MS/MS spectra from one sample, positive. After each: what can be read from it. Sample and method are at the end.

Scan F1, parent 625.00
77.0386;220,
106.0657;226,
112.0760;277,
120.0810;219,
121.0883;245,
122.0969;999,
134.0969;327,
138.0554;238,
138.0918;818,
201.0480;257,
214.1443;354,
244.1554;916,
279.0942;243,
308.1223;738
Reads as inorganic or metal-containing ion. This scan alone may not settle the call. (p = 0.78). RT 123 s.

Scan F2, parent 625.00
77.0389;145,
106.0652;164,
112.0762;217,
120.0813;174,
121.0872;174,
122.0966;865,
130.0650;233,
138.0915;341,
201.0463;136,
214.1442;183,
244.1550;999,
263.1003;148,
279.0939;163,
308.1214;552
Reads as inorganic or metal-containing ion. This scan alone may not settle the call. (p = 0.78). RT 121 s.

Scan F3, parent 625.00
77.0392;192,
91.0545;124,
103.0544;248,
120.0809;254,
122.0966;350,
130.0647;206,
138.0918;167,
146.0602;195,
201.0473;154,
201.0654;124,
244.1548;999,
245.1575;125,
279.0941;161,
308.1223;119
Reads as inorganic or metal-containing ion. This scan alone may not settle the call. (p = 0.78). RT 118 s.

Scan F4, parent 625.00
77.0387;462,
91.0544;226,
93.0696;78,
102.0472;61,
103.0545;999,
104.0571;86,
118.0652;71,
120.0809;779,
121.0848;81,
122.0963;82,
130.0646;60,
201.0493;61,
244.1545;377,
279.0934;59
Reads as inorganic or metal-containing ion. This scan alone may not settle the call. (p = 0.78). RT 117 s.

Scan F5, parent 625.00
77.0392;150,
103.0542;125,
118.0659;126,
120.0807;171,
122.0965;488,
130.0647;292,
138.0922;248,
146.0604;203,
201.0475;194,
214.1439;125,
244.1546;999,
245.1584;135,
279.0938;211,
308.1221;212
Reads as inorganic or metal-containing ion. This scan alone may not settle the call. (p = 0.78). RT 119 s.

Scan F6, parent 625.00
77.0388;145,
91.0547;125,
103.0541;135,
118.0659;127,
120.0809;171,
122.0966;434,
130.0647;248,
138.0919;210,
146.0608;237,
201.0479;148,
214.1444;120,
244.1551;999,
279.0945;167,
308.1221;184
Reads as inorganic or metal-containing ion. This scan alone may not settle the call. (p = 0.78). RT 119 s.

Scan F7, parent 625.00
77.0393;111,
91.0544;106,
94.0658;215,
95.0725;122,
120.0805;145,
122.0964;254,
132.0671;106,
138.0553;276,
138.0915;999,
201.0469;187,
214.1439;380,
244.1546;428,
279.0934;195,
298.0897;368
Reads as inorganic or metal-containing ion. This scan alone may not settle the call. (p = 0.78). RT 124 s.

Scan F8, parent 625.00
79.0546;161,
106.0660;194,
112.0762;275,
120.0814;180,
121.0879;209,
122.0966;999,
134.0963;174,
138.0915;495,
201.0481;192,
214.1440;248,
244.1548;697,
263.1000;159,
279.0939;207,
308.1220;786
Reads as inorganic or metal-containing ion. This scan alone may not settle the call. (p = 0.78). RT 122 s.

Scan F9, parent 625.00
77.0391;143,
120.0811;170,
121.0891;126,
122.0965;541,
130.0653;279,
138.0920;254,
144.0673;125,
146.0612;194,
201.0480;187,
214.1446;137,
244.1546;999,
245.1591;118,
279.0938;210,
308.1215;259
Reads as inorganic or metal-containing ion. This scan alone may not settle the call. (p = 0.78). RT 120 s.

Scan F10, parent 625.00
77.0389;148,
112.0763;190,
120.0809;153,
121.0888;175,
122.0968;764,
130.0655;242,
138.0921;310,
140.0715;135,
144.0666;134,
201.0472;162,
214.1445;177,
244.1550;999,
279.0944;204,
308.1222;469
Reads as inorganic or metal-containing ion. This scan alone may not settle the call. (p = 0.78). RT 120 s.

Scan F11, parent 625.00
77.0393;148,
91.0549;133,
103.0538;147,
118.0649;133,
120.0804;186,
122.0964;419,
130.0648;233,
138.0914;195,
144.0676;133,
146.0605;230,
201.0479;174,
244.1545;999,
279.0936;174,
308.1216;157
Reads as inorganic or metal-containing ion. This scan alone may not settle the call. (p = 0.78). RT 119 s.

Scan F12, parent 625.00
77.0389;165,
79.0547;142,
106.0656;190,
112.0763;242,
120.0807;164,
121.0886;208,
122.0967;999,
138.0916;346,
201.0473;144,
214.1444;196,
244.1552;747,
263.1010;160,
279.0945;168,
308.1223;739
Reads as inorganic or metal-containing ion. This scan alone may not settle the call. (p = 0.78). RT 121 s.

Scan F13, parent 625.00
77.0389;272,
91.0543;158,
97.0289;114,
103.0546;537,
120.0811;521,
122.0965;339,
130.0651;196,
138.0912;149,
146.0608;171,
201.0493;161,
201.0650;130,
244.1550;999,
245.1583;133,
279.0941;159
Reads as inorganic or metal-containing ion. This scan alone may not settle the call. (p = 0.78). RT 118 s.

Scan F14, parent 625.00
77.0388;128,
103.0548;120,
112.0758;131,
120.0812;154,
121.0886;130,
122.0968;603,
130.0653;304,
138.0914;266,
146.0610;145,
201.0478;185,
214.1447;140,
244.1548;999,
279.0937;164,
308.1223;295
Reads as inorganic or metal-containing ion. This scan alone may not settle the call. (p = 0.78). RT 120 s.

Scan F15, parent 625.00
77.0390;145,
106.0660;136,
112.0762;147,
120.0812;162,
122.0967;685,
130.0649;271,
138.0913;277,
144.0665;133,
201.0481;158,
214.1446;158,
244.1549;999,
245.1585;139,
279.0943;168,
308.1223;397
Reads as inorganic or metal-containing ion. This scan alone may not settle the call. (p = 0.78). RT 120 s.

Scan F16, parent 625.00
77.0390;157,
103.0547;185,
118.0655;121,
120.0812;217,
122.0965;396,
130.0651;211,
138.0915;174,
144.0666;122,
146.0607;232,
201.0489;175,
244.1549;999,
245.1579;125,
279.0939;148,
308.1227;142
Reads as inorganic or metal-containing ion. This scan alone may not settle the call. (p = 0.78). RT 118 s.

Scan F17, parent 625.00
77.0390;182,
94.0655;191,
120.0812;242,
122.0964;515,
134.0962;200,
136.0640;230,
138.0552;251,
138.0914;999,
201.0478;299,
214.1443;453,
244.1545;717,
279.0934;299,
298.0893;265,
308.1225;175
Reads as inorganic or metal-containing ion. This scan alone may not settle the call. (p = 0.78). RT 123 s.

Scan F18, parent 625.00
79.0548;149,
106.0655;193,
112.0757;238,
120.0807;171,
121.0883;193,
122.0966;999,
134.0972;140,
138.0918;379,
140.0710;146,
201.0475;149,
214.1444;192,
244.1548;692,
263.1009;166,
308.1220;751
Reads as inorganic or metal-containing ion. This scan alone may not settle the call. (p = 0.78). RT 122 s.

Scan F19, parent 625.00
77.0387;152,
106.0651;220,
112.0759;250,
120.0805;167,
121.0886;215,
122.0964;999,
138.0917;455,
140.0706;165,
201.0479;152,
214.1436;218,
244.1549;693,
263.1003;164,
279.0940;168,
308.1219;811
Reads as inorganic or metal-containing ion. This scan alone may not settle the call. (p = 0.78). RT 122 s.

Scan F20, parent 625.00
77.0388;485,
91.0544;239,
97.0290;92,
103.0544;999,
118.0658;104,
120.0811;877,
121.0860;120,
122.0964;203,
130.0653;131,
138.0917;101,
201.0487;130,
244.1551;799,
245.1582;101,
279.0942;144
Reads as inorganic or metal-containing ion. This scan alone may not settle the call. (p = 0.78). RT 117 s.

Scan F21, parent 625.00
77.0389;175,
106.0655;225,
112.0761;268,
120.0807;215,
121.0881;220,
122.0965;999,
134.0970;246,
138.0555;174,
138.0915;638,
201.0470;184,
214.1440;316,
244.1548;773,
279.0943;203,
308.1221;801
Reads as inorganic or metal-containing ion. This scan alone may not settle the call. (p = 0.78). RT 122 s.

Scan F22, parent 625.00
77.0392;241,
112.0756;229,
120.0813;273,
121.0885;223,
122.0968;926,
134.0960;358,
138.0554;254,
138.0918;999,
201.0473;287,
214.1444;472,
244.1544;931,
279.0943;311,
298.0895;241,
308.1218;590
Reads as inorganic or metal-containing ion. This scan alone may not settle the call. (p = 0.78). RT 123 s.

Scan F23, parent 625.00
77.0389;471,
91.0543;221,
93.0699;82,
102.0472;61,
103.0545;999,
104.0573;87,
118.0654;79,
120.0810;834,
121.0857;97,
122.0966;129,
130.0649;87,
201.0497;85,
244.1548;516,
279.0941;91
Reads as inorganic or metal-containing ion. This scan alone may not settle the call. (p = 0.78). RT 117 s.

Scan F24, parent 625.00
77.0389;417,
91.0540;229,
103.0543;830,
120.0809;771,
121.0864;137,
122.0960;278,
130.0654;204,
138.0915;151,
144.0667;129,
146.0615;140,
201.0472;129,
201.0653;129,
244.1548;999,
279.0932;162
Reads as inorganic or metal-containing ion. This scan alone may not settle the call. (p = 0.78). RT 117 s.

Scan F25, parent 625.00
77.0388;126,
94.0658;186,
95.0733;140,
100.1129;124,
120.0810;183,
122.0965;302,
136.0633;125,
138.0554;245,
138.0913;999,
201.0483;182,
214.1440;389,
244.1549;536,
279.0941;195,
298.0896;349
Reads as inorganic or metal-containing ion. This scan alone may not settle the call. (p = 0.78). RT 124 s.

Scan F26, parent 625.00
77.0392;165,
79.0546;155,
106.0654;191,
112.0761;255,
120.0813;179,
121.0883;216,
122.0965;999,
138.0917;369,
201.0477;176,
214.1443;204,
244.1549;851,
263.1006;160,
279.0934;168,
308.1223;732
Reads as inorganic or metal-containing ion. This scan alone may not settle the call. (p = 0.78). RT 121 s.

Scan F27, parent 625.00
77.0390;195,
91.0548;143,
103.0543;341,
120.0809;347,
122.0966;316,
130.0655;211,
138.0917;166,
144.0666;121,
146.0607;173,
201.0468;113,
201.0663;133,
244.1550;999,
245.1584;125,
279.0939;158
Reads as inorganic or metal-containing ion. This scan alone may not settle the call. (p = 0.78). RT 118 s.

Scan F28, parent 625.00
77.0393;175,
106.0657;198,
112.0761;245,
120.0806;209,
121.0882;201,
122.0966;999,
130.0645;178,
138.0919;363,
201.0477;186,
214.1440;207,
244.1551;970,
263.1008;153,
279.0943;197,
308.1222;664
Reads as inorganic or metal-containing ion. This scan alone may not settle the call. (p = 0.78). RT 121 s.

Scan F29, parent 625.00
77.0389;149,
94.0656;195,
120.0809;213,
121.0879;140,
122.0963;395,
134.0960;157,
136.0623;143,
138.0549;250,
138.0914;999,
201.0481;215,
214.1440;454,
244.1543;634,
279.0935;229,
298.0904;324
Reads as inorganic or metal-containing ion. This scan alone may not settle the call. (p = 0.78). RT 124 s.

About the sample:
Source given for the study: cover crops
Study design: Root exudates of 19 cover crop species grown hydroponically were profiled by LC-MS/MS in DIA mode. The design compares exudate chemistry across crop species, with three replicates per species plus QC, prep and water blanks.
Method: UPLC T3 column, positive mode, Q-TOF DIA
Setting: hydroponic
Material: root exudate
Study: CoverCrop RootExudates LCMS/MS DIA
